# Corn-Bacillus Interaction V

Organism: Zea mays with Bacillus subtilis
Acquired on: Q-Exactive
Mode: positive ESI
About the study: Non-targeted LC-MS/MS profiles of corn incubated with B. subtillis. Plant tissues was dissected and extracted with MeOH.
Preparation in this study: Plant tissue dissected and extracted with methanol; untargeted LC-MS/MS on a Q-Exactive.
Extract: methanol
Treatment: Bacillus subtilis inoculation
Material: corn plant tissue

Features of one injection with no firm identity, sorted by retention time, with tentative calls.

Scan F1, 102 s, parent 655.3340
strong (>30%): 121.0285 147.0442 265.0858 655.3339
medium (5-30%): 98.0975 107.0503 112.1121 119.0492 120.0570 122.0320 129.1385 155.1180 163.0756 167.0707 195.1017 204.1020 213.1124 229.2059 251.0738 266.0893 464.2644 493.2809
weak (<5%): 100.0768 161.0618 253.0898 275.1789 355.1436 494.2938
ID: C34H47N4O9+; most likely C34H46N4O9 as [M+H]+. No structure assigned. This scan alone may not settle the call.
Peaks: 112.1121: C7H14N+ | 119.0492: C8H7O+ | 121.0285: C7H5O2+ | 129.1385: C7H17N2+ | 147.0442: C9H7O2+ | 155.1180: C8H15N2O+ | 163.0756: C10H11O2+ | 167.0707: C9H11O3+ | 195.1017: C11H15O3+ | 204.1020: C12H14NO2+ | 213.1124: C11H17O4+ | 265.0858: C17H13O3+ | 275.1789: C21H23+ | 464.2644: C25H38NO7+ | 493.2809: C28H37N4O4+ | 655.3339: C34H47N4O9+ precursor

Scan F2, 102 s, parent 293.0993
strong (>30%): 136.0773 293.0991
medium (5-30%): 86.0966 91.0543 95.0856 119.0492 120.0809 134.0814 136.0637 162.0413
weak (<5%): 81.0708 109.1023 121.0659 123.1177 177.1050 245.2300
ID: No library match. No confident formula. Fragments with one fitting formula: 134.0814 C5H12NO3+, 120.0809 C8H10N+, 95.0856 C7H11+, 91.0543 C7H7+, 86.0966 C5H12N+.

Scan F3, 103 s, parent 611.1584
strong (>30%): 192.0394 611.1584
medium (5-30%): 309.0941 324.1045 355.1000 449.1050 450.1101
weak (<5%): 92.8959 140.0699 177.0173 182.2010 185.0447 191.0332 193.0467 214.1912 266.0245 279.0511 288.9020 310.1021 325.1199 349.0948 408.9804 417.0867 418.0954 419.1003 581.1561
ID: Best ion formula, uncertain: C25H32NaO16+. This scan alone may not settle the call.
Peaks: 192.0394: C8H9NaO4+• | 193.0467: C8H10NaO4+ | 279.0511: C13H11O7+ | 309.0941: C13H18NaO7+ | 355.1000: C14H20NaO9+ | 449.1050: C19H22NaO11+ | 611.1584: C25H32NaO16+ precursor

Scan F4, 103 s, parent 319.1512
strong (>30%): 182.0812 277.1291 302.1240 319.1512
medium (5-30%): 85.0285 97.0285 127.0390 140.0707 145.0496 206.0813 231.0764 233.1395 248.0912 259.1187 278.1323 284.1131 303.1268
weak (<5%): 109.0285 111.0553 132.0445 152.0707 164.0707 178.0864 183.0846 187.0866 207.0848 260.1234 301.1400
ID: Best ion formula, uncertain: C14H19N6O3+.
Peaks: 85.0285: C4H5O2+ | 97.0285: C5H5O2+ | 127.0390: C6H7O3+ | 140.0707: C7H10NO2+ | 182.0812: C9H12NO3+ | 206.0813: C11H12NO3+ | 231.0764: C12H11N2O3+ (C2H8N4 lost) | 233.1395: C12H17N4O+ (C2H2N2O2 lost) | 259.1187: C13H15N4O2+ (CH4N2O lost) | 277.1291: C13H17N4O3+ (CH2N2 lost) | 284.1131: C14H14N5O2+ (H2O + NH3 lost) | 302.1240: C14H16N5O3+ (NH3 lost) | 319.1512: C14H19N6O3+ precursor

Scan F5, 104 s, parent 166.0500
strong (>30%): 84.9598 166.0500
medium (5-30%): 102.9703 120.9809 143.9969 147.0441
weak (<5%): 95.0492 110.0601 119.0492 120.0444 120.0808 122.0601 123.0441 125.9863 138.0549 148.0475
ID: Best ion formula, uncertain: C8H8NO3+. May be an in-source fragment. Much of the strong signal is not assigned to this ion.

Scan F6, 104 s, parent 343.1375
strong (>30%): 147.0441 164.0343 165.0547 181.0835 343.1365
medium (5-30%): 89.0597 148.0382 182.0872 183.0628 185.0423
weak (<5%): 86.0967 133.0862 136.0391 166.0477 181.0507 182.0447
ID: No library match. No confident formula. Mass differences fit C6H10O5 to 181.0835. Fragments with one fitting formula: 89.0597 C4H9O2+.

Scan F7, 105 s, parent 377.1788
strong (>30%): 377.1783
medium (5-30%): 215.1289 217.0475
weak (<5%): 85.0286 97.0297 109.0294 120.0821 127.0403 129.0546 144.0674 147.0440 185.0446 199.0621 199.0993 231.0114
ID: Best ion formula, uncertain: C15H30NaO9+. This scan alone may not settle the call.

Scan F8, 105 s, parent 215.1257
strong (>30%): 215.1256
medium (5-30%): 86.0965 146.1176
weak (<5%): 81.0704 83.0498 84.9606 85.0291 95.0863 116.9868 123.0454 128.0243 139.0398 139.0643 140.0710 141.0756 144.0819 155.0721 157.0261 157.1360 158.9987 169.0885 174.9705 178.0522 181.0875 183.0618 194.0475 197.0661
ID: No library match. No confident formula. Fragments with one fitting formula: 146.1176 C7H16NO2+, 140.0710 C7H10NO2+, 86.0965 C5H12N+.

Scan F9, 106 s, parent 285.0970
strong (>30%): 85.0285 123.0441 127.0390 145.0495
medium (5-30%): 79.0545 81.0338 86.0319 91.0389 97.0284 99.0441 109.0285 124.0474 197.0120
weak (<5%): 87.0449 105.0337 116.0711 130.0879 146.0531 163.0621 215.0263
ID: Tentatively Benzoyl-beta-D-glucoside, O=C(OC1OC(CO)C(O)C(O)C1O)c1ccccc1 or a related isomer (C13H16O7, [M+H]+). Likely class: Organooxygen compounds.
Peaks: 79.0545: C6H7+ | 81.0338: C5H5O+ | 85.0285: C4H5O2+ | 91.0389: C3H7O3+ | 97.0284: C5H5O2+ | 99.0441: C5H7O2+ | 105.0337: C7H5O+ | 109.0285: C6H5O2+ | 123.0441: C7H7O2+ | 127.0390: C6H7O3+ | 145.0495: C6H9O4+
Chance of each structure for C13H16O7 [M+H]+: 63% Benzoyl-beta-D-glucoside, O=C(OC1OC(CO)C(O)C(O)C1O)c1ccccc1 | 37% other

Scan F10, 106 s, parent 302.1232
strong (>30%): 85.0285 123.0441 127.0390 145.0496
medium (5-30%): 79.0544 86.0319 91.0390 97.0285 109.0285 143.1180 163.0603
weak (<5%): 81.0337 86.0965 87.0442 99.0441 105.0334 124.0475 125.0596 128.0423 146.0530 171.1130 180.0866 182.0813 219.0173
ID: Tentatively Benzoyl-beta-D-glucoside, O=C(OC1OC(CO)C(O)C(O)C1O)c1ccccc1 or a related isomer (C13H16O7, [M+NH4]+). Likely class: Organooxygen compounds.
Peaks: 79.0544: C6H7+ | 85.0285: C4H5O2+ | 91.0390: C3H7O3+ | 97.0285: C5H5O2+ | 99.0441: C5H7O2+ | 109.0285: C6H5O2+ | 123.0441: C7H7O2+ | 127.0390: C6H7O3+ | 145.0496: C6H9O4+ | 163.0603: C6H11O5+
Chance of each structure for C13H16O7 [M+NH4]+: 69% Benzoyl-beta-D-glucoside, O=C(OC1OC(CO)C(O)C(O)C1O)c1ccccc1 | 3% O=C(OC(CO)C1OC(O)C(O)C1O)c1ccccc1 | 28% other

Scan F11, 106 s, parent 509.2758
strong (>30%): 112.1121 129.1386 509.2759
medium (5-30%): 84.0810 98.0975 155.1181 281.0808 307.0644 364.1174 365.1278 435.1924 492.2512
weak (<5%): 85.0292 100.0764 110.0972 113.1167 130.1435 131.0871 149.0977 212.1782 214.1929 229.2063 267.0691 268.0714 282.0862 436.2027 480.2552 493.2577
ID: C28H37N4O5+; most likely C28H36N4O5 as [M+H]+. No structure assigned.
Peaks: 84.0810: C5H10N+ | 85.0292: C4H5O2+ | 98.0975: C6H12N+ | 100.0764: C5H10NO+ | 110.0972: C7H12N+ | 112.1121: C7H14N+ | 129.1386: C7H17N2+ | 155.1181: C8H15N2O+ | 281.0808: C17H13O4+ | 364.1174: C21H18NO5+ | 435.1924: C25H27N2O5+ (C3H10N2 lost) | 492.2512: C28H34N3O5+ (NH3 lost) | 509.2759: C28H37N4O5+ precursor

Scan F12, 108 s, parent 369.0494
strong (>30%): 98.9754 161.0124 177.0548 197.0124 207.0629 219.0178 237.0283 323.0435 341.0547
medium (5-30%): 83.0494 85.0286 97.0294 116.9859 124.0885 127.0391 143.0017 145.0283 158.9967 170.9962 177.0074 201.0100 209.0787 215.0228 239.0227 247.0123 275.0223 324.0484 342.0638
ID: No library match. No confident formula. Mass differences fit CO to 341.0547, CH2O2 to 323.0435. Fragments with one fitting formula: 127.0391 C6H7O3+, 85.0286 C4H5O2+, 83.0494 C5H7O+.

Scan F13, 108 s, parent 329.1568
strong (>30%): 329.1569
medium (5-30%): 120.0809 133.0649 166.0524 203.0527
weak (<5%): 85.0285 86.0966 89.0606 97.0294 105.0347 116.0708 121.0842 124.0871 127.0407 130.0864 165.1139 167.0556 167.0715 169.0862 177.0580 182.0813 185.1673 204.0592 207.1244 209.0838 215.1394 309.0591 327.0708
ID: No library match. No confident formula. Fragments with one fitting formula: 130.0864 C6H12NO2+, 120.0809 C8H10N+, 116.0708 C5H10NO2+, 86.0966 C5H12N+, 85.0285 C4H5O2+.

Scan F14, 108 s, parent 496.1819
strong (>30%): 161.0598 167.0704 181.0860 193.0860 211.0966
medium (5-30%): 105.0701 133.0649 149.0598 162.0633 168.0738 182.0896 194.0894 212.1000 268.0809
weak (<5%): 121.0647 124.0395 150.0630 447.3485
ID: Best ion formula, uncertain: C23H30NO11+.
Peaks: 105.0701: C8H9+ | 121.0647: C8H9O+ | 124.0395: C6H6NO2+ | 133.0649: C9H9O+ | 149.0598: C9H9O2+ | 161.0598: C10H9O2+ | 167.0704: C9H11O3+ | 181.0860: C10H13O3+ | 193.0860: C11H13O3+ | 211.0966: C11H15O4+ | 268.0809: C12H14NO6+

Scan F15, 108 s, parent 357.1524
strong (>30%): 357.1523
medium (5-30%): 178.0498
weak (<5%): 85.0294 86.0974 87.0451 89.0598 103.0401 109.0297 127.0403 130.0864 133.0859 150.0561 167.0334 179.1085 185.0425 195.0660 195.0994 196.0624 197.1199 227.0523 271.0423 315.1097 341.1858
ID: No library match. No confident formula. Mass differences fit C6H10O5 to 195.0994. Fragments with one fitting formula: 133.0859 C6H13O3+, 130.0864 C6H12NO2+, 89.0598 C4H9O2+.

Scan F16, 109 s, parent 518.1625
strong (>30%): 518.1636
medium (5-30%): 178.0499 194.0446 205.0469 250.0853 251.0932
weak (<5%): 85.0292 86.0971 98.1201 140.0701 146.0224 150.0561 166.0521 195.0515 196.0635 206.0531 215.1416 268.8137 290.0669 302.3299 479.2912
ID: Best ion formula, uncertain: C23H29NNaO11+. Another ion of the same compound would help confirm this.
Peaks: 85.0292: C4H5O2+ | 86.0971: C5H12N+ | 140.0701: C7H10NO2+ | 178.0499: C9H8NO3+ | 194.0446: C9H8NO4+ | 205.0469: C9H10NaO4+ | 250.0853: C16H12NO2+ | 251.0932: C16H13NO2+• | 290.0669: C14H12NO6+ | 518.1636: C23H29NNaO11+ precursor

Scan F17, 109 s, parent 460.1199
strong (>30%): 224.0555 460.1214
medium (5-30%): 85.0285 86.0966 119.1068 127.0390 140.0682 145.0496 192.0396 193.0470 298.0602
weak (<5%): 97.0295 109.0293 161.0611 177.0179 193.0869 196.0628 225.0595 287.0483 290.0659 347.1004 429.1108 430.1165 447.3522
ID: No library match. No confident formula. Fragments with one fitting formula: 127.0390 C6H7O3+, 119.1068 C6H15O2+, 86.0966 C5H12N+, 85.0285 C4H5O2+.

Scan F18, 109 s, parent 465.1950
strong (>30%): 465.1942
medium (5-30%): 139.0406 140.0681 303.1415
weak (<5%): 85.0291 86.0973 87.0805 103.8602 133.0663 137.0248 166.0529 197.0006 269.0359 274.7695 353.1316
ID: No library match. No confident formula. Mass differences fit C6H10O5 to 303.1415. Fragments with one fitting formula: 87.0805 C5H11O+, 86.0973 C5H12N+, 85.0291 C4H5O2+.

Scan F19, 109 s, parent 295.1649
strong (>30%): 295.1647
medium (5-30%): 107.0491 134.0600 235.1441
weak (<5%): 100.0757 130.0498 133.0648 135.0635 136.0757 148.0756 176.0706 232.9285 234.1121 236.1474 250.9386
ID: Tentatively H-Tyr-Leu-OH, CC(C)CC(NC(=O)C(N)Cc1ccc(O)cc1)C(=O)O or a related isomer (C15H22N2O4, [M+H]+). This scan alone may not settle the call.
Peaks: 107.0491: C7H7O+ | 134.0600: C8H8NO+ | 148.0756: C9H10NO+ | 176.0706: C10H10NO2+ | 235.1441: C13H19N2O2+ (C2H4O2 lost) | 295.1647: C15H23N2O4+ precursor
Chance of each structure for C15H22N2O4 [M+H]+: 5% H-Tyr-Leu-OH, CC(C)CC(NC(=O)C(N)Cc1ccc(O)cc1)C(=O)O | 5% H-Tyr-Ile-OH, CCC(C)C(NC(=O)C(N)Cc1ccc(O)cc1)C(=O)O | 3% CCCCC(NC(=O)C(N)Cc1ccc(O)cc1)C(=O)O | 87% other
